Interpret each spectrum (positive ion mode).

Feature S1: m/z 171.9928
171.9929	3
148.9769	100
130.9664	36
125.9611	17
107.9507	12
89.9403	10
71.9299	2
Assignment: Likely inorganic or metal-containing ion. Confidence 0.80. Retention time: 897 s.

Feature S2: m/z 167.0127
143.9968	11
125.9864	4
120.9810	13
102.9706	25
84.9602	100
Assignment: Likely inorganic or metal-containing ion. Confidence 0.80. Retention time: 897 s.

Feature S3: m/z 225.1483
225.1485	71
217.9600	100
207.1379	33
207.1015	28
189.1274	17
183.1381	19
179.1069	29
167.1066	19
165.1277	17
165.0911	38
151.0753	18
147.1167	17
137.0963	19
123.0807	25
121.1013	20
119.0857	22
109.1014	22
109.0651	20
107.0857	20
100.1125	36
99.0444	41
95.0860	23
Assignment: C13H21O3+; most likely C13H20O3 as [M+H]+. No structure assigned. Confidence 0.95. Retention time: 898 s.
Peak assignments: m/z 225.1485 C13H21O3+ (precursor); m/z 207.1379 C13H19O2+ (loss of H2O); m/z 189.1274 C13H17O+ (loss of 2 H2O); m/z 183.1381 C11H19O2+ (loss of C2H2O); m/z 179.1069 C11H15O2+ (loss of C2H6O); m/z 167.1066 C10H15O2+ (loss of C3H6O); m/z 165.1277 C11H17O+ (loss of C2H4O2); m/z 165.0911 C10H13O2+ (loss of C3H8O); m/z 151.0753 C9H11O2+ (loss of C4H10O); m/z 147.1167 C11H15+ (loss of C2H6O3); m/z 137.0963 C9H13O+ (loss of C4H8O2); m/z 123.0807 C8H11O+; m/z 121.1013 C9H13+; m/z 119.0857 C9H11+; m/z 109.1014 C8H13+; m/z 109.0651 C7H9O+; m/z 107.0857 C8H11+; m/z 99.0444 C5H7O2+; m/z 95.0860 C7H11+

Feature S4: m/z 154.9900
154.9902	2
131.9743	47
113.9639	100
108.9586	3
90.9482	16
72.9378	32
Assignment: Likely inorganic or metal-containing ion. Confidence 0.80. Retention time: 898 s.

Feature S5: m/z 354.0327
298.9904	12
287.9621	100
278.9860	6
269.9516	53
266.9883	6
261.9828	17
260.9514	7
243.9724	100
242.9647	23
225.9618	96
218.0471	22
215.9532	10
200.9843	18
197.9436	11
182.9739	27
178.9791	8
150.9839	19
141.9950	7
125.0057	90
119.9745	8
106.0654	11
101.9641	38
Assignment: Likely inorganic or metal-containing ion. Confidence 0.80. Retention time: 898 s.

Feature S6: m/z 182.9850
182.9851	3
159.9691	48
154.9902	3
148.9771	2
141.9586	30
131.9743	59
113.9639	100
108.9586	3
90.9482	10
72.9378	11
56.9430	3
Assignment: Likely inorganic or metal-containing ion. Confidence 0.80. Retention time: 899 s.

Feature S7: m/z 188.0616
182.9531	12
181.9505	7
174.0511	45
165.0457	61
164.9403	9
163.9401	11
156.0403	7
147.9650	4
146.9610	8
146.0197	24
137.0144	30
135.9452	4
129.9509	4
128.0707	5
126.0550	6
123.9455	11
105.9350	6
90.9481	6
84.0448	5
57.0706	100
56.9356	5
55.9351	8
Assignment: Low-mass fragments fit 128.0707 C6H10NO2+, 126.0550 C6H8NO2+. Retention time: 899 s.

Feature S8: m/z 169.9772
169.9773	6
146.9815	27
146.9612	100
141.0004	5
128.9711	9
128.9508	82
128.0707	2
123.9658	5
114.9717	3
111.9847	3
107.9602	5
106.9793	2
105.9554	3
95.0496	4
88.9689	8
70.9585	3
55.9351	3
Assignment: Likely inorganic or metal-containing ion. Confidence 0.80. Retention time: 899 s.

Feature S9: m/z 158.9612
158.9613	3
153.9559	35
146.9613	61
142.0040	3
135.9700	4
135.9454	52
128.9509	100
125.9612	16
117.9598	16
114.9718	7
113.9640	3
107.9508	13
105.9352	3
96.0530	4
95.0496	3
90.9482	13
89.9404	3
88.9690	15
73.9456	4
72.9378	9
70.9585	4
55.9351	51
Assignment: Likely inorganic or metal-containing ion. Confidence 0.80. Retention time: 900 s.

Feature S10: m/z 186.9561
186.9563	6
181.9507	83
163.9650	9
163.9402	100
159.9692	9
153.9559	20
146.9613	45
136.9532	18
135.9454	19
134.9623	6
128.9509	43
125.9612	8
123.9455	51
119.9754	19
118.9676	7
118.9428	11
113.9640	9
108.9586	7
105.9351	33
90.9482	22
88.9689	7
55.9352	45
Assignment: Likely inorganic or metal-containing ion. Confidence 0.80. Retention time: 900 s.

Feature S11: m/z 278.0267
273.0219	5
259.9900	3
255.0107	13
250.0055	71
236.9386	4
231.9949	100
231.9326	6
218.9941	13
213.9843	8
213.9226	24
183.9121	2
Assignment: Likely metal adduct ion. Confidence 0.59. Retention time: 901 s.

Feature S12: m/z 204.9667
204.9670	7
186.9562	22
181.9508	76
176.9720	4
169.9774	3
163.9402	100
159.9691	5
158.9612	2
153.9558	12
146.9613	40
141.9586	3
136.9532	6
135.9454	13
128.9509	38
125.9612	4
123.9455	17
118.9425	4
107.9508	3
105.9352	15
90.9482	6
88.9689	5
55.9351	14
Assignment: Likely inorganic or metal-containing ion. Confidence 0.80. Retention time: 901 s.

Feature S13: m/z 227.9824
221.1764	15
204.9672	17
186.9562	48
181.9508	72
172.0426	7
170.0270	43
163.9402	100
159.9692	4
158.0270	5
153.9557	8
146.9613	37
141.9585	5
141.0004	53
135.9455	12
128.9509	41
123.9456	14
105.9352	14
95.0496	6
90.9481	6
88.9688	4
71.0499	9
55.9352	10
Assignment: Likely inorganic or metal-containing ion. Confidence 0.80. Retention time: 901 s.

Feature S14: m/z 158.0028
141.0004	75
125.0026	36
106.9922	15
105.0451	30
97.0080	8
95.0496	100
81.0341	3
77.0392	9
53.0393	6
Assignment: Low-mass fragments fit 77.0392 C6H5+. Retention time: 902 s.

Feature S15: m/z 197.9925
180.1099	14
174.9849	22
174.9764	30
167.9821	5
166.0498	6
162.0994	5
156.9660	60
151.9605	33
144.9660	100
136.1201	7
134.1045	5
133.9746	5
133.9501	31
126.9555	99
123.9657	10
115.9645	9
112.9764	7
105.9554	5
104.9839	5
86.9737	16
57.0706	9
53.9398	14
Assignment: Likely inorganic or metal-containing ion. Confidence 0.80. Retention time: 902 s.

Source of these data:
Species named by the depositors: Synechococcus and Environmental
MS platform: Q-Exactive HF
Preparation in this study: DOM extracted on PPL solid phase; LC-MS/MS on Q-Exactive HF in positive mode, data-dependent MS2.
Method: Q-Exactive HF, positive mode, MS2
Data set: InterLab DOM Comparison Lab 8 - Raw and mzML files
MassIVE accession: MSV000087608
